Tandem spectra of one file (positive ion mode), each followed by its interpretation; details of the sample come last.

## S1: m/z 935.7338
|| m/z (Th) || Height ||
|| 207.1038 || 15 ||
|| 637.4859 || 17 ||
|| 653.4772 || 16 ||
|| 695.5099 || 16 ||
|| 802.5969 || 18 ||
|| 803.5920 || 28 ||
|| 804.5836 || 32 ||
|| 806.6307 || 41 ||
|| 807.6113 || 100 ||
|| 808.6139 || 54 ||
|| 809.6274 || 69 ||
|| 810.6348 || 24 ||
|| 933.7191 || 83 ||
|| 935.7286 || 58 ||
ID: Best ion formula, uncertain: C57H100NaO8+. This spectrum alone may not be enough to confirm it. It comes off at 11.9 min.

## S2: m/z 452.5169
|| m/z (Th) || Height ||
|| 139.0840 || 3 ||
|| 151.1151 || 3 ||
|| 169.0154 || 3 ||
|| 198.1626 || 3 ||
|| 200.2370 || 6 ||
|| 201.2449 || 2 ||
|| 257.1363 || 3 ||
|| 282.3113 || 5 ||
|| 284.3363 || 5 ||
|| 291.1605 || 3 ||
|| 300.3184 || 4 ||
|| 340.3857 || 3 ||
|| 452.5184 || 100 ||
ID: Best ion formula, uncertain: C31H66N+. It comes off at 11.7 min.

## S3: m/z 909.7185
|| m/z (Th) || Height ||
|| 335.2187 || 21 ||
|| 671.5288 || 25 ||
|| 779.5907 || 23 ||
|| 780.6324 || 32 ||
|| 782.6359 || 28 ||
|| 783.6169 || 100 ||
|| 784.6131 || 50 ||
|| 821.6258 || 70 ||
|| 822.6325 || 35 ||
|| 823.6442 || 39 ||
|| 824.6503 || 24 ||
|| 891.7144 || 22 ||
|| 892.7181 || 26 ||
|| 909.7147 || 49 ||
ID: Neutral losses: H2O to 891.7144. Best ion formula, uncertain: C55H98NaO8+. It comes off at 11.5 min.

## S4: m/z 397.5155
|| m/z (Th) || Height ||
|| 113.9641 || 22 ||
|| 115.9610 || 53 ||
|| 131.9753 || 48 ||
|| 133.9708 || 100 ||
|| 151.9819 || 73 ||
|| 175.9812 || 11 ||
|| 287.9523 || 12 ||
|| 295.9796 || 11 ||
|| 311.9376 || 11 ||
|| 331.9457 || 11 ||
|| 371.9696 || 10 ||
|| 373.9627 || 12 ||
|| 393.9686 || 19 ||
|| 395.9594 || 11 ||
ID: Likely inorganic or metal-containing ion. (p = 0.80). It comes off at 12.8 min.

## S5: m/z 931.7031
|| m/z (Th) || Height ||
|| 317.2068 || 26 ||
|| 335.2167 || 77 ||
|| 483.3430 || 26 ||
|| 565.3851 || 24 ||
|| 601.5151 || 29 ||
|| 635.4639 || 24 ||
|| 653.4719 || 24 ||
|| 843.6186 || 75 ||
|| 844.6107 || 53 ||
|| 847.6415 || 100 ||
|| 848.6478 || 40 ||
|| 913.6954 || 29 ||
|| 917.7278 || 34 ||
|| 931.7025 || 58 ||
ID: Neutral losses: H2O to 913.6954. No formula scored well. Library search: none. It comes off at 11.8 min.

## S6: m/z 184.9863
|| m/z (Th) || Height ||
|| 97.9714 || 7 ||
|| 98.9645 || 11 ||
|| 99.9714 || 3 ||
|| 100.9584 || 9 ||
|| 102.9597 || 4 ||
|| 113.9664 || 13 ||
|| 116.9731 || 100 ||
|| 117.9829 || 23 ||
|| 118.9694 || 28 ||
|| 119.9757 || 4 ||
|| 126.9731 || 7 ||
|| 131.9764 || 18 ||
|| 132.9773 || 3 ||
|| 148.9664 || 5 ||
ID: Likely inorganic or metal-containing ion. (p = 0.80). It comes off at 12.4 min.

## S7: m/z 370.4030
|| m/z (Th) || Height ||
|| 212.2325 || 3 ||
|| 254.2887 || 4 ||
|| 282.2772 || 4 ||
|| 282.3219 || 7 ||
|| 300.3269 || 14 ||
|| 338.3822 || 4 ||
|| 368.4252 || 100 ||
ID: Best ion formula, uncertain: C24H52NO+. Some main peaks are unassigned, so the spectrum may be mixed. It comes off at 11.9 min.

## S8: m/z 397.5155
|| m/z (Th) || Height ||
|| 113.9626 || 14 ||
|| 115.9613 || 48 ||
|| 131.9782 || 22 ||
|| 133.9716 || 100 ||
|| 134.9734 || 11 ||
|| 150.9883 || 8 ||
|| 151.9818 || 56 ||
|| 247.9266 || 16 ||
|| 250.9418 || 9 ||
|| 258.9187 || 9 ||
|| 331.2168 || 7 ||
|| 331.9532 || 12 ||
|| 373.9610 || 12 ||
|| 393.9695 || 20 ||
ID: Likely inorganic or metal-containing ion. (p = 0.80). It comes off at 12.8 min.

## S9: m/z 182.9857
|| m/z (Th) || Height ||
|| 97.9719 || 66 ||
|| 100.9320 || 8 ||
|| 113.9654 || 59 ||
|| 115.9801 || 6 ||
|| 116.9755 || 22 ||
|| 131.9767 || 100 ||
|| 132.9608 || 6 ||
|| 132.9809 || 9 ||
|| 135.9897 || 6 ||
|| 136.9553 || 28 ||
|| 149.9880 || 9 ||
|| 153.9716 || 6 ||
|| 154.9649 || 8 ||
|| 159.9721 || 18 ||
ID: Likely inorganic or metal-containing ion. (p = 0.80). It comes off at 12.6 min.

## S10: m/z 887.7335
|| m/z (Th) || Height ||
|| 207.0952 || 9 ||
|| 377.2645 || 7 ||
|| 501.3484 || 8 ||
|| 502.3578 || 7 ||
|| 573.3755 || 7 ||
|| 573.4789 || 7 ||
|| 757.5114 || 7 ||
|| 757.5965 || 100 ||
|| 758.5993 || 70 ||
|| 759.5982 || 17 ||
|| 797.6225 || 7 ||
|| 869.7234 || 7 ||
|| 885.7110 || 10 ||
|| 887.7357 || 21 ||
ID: Fragment formulas: 869.7234 C53H98NaO7+, 757.5965 C45H82NaO7+, 573.4789 C33H65O7+. Best ion formula, uncertain: C53H100NaO8+. (p = 0.53). It comes off at 11.5 min.

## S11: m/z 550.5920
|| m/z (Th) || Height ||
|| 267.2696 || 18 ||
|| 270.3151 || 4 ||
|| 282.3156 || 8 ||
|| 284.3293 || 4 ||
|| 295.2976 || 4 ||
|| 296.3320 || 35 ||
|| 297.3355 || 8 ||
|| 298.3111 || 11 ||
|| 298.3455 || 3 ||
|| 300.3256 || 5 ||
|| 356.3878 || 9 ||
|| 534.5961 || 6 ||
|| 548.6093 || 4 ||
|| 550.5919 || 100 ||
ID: Formula candidates: C37H76NO+ (47% of fragment height). If right, neutral C37H75NO, [M+H]+. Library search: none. It comes off at 12.0 min.

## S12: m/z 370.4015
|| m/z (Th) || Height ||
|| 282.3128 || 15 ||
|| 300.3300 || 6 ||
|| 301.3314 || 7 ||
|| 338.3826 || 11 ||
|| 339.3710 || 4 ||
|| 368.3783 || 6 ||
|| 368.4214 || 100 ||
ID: Best ion formula, uncertain: C24H52NO+. A better scan would help confirm this. Some main peaks are unassigned, so the spectrum may be mixed. It comes off at 11.9 min.

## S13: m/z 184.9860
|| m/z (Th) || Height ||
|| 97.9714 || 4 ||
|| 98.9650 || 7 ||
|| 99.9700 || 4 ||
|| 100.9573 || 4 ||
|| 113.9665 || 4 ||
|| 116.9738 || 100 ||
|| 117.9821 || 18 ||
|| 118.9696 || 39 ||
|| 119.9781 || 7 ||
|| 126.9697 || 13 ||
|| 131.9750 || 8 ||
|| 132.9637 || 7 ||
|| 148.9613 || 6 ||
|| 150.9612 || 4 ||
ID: Likely inorganic or metal-containing ion. (p = 0.80). It comes off at 12.4 min.

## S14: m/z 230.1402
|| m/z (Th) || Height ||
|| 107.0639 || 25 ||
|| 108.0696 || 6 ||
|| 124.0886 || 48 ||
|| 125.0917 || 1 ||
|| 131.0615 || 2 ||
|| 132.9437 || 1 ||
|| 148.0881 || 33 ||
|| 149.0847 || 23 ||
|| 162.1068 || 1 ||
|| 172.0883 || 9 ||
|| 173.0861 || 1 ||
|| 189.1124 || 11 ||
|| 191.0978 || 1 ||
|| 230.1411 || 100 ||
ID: Best ion formula, uncertain: C12H16N5+. This spectrum alone may not be enough to confirm it. (p = 0.67). It comes off at 12.3 min.

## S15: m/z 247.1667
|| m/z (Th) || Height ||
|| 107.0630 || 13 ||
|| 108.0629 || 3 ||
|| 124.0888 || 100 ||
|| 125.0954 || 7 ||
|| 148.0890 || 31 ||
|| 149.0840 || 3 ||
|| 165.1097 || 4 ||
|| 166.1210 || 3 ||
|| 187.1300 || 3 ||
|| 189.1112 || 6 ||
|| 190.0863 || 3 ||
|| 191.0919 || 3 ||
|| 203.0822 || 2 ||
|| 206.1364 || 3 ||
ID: Best ion formula, uncertain: C12H19N6+. Another ion of the same compound would help confirm this. Some main peaks are unassigned, so the spectrum may be mixed. It comes off at 12.2 min.

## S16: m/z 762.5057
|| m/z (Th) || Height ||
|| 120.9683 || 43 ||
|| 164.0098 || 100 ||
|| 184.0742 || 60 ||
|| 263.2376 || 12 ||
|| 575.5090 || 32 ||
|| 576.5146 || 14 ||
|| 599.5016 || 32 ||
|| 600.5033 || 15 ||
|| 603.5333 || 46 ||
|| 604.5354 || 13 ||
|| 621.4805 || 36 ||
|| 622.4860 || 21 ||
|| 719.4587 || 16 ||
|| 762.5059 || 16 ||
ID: Best ion formula, uncertain: C41H74NNaO8P+. Likely class: Glycerophospholipids. (p = 0.65). It comes off at 12.2 min.

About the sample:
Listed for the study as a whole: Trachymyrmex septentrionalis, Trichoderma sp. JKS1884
Instrument: maXis
Study design: Fungus gardens of the fungus-growing ant Trachymyrmex septentrionalis were treated with Trichoderma sp. JKS1884 or PBS control or left untreated (dry), with or without ants. Fungus garden and ant extracts were sampled at day 0, 2 and 4 to follow metabolite changes during colonization.
Treatment: PBS control
Material: fungus garden
Extract: dichloromethane:methanol 2:1
Time: day 4
Dataset: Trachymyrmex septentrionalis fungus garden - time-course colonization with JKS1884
